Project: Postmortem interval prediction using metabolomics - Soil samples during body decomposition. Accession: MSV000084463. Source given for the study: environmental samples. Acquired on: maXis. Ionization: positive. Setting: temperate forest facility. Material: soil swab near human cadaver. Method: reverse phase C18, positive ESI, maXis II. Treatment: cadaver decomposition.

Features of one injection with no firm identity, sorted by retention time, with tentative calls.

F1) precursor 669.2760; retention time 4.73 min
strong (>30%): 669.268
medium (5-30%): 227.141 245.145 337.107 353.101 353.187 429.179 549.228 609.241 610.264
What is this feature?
Tentative formulas, best first: C36H40F3N2O7+ (96% of fragment height).

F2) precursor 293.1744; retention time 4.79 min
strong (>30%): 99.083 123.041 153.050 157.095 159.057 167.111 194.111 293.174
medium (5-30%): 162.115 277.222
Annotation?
Tentative composition C17H25O4+. Another ion of the same compound would help confirm this. Much of the strong signal is not assigned to this ion.

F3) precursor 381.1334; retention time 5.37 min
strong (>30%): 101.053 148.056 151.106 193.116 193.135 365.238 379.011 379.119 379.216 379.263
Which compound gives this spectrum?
Tentative composition C20H22NaO6+. Another ion of the same compound would help confirm this. Much of the strong signal is not assigned to this ion.

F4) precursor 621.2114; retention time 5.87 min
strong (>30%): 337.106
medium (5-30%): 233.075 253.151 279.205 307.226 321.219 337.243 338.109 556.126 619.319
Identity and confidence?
Tentative formulas, best first: C25H37N2O16+ (79% of fragment height).

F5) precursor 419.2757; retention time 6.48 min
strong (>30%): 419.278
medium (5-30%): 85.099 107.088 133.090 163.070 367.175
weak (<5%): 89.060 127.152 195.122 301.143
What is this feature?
Fragments with one fitting formula: 89.060 C4H9O2+. Often a marker: 89.060 (polyethylene glycol unit); isomers are possible.

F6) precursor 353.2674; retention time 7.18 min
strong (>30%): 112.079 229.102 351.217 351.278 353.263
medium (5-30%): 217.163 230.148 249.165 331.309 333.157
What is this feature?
The ion is C19H38NaO4+. Another ion of the same compound would help confirm this. Much of the strong signal is not assigned to this ion.

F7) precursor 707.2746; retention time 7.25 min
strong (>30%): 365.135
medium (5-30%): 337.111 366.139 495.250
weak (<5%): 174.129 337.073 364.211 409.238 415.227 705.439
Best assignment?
[2M+Na]+ of C20H22O5; a weak lead is Di(propylene glycol) dibenzoate, CC(COCC(C)OC(=O)c1ccccc1)OC(=O)c1ccccc1 or something close to it. Another ion of the same compound would help confirm this.

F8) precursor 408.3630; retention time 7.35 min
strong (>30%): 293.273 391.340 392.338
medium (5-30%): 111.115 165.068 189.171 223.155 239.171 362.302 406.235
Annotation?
Precursor loses NH3 to 391.340. Fragments with one fitting formula: 111.115 C8H15+.

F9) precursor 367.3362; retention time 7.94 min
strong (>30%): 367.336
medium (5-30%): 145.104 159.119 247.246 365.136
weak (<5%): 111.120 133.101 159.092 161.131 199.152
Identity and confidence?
Tentative composition C27H43+. This scan alone may not settle the call.

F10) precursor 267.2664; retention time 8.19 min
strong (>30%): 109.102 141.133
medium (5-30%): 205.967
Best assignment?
Tentative composition C18H35O+. This scan alone may not settle the call.

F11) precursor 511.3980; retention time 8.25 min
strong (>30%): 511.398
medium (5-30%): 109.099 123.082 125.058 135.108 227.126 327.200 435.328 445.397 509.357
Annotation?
Tentative composition C30H55O6+. This scan alone may not settle the call. Much of the strong signal is not assigned to this ion.

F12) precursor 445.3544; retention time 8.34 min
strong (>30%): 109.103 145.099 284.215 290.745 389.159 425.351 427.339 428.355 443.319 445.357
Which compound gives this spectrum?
Precursor loses HF to 425.351. Fragments with one fitting formula: 109.103 C8H13+.

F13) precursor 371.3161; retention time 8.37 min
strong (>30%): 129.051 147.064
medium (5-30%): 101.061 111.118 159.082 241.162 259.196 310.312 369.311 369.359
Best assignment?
Tentative composition C22H43O4+.

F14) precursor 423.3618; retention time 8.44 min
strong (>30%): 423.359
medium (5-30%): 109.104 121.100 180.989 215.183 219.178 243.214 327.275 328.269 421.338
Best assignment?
Tentative composition C30H47O+. This scan alone may not settle the call. Much of the strong signal is not assigned to this ion.

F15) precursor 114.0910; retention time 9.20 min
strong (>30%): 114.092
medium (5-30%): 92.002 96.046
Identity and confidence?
Tentative composition C6H12NO+. This scan alone may not settle the call.

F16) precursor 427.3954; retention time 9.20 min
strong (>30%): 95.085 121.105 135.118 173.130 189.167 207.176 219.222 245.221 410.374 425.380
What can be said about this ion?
Tentative composition C30H51O+. This scan alone may not settle the call. Much of the strong signal is not assigned to this ion.

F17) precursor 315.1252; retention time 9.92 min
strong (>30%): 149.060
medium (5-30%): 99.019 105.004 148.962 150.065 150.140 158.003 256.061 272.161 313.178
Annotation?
[M+H]+ of C18H18O5; best candidate, uncertain: Diethylene glycol dibenzoate, O=C(OCCOCCOC(=O)c1ccccc1)c1ccccc1. This scan alone may not settle the call.
Ranked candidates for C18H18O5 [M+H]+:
  58% Diethylene glycol dibenzoate, O=C(OCCOCCOC(=O)c1ccccc1)c1ccccc1
  42% something else
